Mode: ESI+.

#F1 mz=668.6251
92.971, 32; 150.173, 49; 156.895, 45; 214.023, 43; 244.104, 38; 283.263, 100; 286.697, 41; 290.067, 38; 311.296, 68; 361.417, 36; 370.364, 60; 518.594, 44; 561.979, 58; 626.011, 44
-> Best ion formula, uncertain: C45H80NO2+. What was isolated is the M+2 isotope of that ion. Observed at 4358 s.

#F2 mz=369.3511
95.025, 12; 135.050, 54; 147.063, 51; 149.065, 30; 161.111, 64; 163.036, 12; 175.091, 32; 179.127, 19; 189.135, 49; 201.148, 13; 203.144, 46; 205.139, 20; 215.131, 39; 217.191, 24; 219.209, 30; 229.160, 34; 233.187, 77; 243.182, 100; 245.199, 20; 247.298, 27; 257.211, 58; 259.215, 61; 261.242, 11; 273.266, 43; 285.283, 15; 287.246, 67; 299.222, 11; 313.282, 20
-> Composition C27H45+; not identified further. A better scan would help confirm this. Much of the strong signal is not assigned to this ion. Observed at 4400 s.

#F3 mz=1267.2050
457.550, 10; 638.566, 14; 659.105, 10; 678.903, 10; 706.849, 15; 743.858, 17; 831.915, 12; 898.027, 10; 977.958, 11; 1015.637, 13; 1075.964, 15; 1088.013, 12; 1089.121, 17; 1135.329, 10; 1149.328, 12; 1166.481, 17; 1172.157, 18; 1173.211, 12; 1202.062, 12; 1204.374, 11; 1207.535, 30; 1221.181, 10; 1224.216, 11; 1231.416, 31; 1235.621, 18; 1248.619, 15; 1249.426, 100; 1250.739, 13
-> Best ion formula, uncertain: C86H156NO4+. This ion alone may not settle the call. Observed at 4411 s.

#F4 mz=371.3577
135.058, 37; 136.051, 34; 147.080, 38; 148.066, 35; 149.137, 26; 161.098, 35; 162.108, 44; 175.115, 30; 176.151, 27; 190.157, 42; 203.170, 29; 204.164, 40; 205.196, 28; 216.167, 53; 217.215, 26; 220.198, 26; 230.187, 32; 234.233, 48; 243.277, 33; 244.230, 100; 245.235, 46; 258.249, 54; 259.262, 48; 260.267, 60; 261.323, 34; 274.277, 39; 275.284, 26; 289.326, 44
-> Best ion formula, uncertain: C27H45+. What was isolated is the M+2 isotope of that ion. Observed at 4336 s.

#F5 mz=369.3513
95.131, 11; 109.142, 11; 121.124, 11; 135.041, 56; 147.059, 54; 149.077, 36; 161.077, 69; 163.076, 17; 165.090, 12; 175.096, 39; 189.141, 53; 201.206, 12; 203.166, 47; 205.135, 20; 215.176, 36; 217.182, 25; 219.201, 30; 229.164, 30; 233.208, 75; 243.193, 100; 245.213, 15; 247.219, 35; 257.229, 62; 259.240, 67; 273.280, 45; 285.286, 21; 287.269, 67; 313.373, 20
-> Composition C27H45+; not identified further. A better scan would help confirm this. Much of the strong signal is not assigned to this ion. Observed at 4462 s.

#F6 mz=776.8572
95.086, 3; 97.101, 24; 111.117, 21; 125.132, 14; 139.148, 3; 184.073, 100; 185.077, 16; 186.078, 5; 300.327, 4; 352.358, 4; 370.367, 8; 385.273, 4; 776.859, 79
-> Fragments with one fitting formula: 125.132 C9H17+, 111.117 C8H15+, 97.101 C7H13+. Observed at 4372 s.

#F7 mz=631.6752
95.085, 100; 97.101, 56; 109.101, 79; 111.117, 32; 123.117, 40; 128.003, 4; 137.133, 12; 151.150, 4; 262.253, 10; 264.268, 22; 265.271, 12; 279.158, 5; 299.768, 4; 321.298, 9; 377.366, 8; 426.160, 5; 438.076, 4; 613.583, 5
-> Ion C44H87O+, likely [M+H]+ of C44H86O; structure open. Observed at 4433 s.
Peak assignments: 137.133 C10H17+ | 123.117 C9H15+ | 111.117 C8H15+ | 109.101 C8H13+ | 97.101 C7H13+ | 95.085 C7H11+
Possible structures for C44H86O [M+H]+ (probability): CCCCCCCCC=CCCCCCCCCCCCCC(O)CCCCCCCCCCCC=CCCCCCCCC (in silico) (0.08) | CCCCCCCCC=CCCCCCCCCCCCCCC(=O)CCCCCCCCCCCCCCCCCCCC (in silico) (0.03) | other (0.89)

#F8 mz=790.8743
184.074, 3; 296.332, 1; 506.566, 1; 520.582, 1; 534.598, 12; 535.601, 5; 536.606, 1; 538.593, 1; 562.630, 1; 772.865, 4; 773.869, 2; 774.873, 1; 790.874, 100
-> [M+H]+ of C54H111NO; a weak lead is N,N-dioctadecyloctadecan-1-amine oxide, CCCCCCCCCCCCCCCCCC[N+]([O-])(CCCCCCCCCCCCCCCCCC)CCCCCCCCCCCCCCCCCC or something close to it. Observed at 4375 s.
Peak assignments: 790.874 C54H112NO+ precursor | 772.865 C54H110N+ | 562.630 C39H80N+ | 538.593 C36H76NO+ | 534.598 C37H76N+ | 520.582 C36H74N+ | 506.566 C35H72N+ | 296.332 C20H42N+
Possible structures for C54H111NO [M+H]+ (probability): N,N-dioctadecyloctadecan-1-amine oxide, CCCCCCCCCCCCCCCCCC[N+]([O-])(CCCCCCCCCCCCCCCCCC)CCCCCCCCCCCCCCCCCC (0.60) | other (0.40)

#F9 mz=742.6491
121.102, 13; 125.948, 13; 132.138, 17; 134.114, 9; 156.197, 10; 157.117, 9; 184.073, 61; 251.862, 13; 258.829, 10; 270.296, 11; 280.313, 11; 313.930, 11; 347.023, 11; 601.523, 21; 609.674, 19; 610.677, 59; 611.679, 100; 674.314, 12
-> Fragments with one fitting formula: 132.138 C7H18NO+, 121.102 C9H13+. Observed at 4345 s.

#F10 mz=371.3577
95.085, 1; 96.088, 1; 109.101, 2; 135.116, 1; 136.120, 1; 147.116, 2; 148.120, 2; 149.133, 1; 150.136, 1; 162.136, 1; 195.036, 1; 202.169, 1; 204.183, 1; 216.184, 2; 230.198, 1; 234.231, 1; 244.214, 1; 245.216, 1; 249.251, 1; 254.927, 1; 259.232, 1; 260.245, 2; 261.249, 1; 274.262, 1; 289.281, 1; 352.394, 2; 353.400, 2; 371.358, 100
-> Best ion formula, uncertain: C27H45+. What was isolated is the M+2 isotope of that ion. Observed at 4463 s.

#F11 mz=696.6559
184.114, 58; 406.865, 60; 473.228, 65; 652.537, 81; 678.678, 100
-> Reads as inorganic or metal-containing ion. Observed at 4413 s.

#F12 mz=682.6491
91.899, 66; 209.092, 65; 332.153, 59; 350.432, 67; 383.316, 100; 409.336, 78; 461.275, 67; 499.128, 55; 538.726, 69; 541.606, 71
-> Best ion formula, uncertain: C46H84NO2+. Observed at 4429 s.

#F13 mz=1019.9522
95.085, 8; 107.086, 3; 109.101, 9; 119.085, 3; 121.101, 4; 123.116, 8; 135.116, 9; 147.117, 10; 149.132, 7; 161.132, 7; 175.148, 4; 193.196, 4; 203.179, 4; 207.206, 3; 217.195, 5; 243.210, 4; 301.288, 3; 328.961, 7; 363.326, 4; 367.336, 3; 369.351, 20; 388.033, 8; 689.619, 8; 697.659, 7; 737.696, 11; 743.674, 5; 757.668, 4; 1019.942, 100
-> Best ion formula, uncertain: C72H123O2+. Observed at 4408 s.
Peak assignments: 1019.942 C72H123O2+ precursor | 737.696 C54H89+ | 369.351 C27H45+ | 367.336 C27H43+ | 363.326 C24H43O2+ | 301.288 C22H37+ | 243.210 C18H27+ | 217.195 C16H25+ | 203.179 C15H23+ | 193.196 C14H25+ | 175.148 C13H19+ | 161.132 C12H17+ | 149.132 C11H17+ | 147.117 C11H15+ | 135.116 C10H15+ | 123.116 C9H15+ | 121.101 C9H13+ | 119.085 C9H11+ | 109.101 C8H13+ | 107.086 C8H11+ | 95.085 C7H11+
Possible structures for C72H122O2 [M+H]+ (probability): CC(C)CCCC(C)C1CCC2C3CC=C4CC(CCCCCCCCC=CCCCCCCCC(=O)OC5CCC6(C)C(=CCC7C6CCC6(C)C(C(C)CCCC(C)C)CCC76)C5)CCC4(C)C3CCC12C (0.21) | other (0.79)

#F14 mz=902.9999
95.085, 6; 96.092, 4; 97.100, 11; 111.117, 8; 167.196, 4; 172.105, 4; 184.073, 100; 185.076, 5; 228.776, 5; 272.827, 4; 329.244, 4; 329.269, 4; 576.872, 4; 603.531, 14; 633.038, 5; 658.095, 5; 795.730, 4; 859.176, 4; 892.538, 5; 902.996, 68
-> Fragments with one fitting formula: 111.117 C8H15+, 97.100 C7H13+, 95.085 C7H11+. Observed at 4480 s.

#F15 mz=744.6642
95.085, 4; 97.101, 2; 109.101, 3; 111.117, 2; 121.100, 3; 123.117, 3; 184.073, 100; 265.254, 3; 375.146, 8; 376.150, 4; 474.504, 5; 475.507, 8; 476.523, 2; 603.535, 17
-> Tentative formulas, best first: C44H91NO5P+ (score 0.09, explains 68%). Observed at 4382 s.

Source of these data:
Organism: Homo sapiens
Acquired on: LTQ Orbitrap Velos
Material: primary lung fibroblasts
Treatment: mock infection (no virus)
Time: 48 h
Method: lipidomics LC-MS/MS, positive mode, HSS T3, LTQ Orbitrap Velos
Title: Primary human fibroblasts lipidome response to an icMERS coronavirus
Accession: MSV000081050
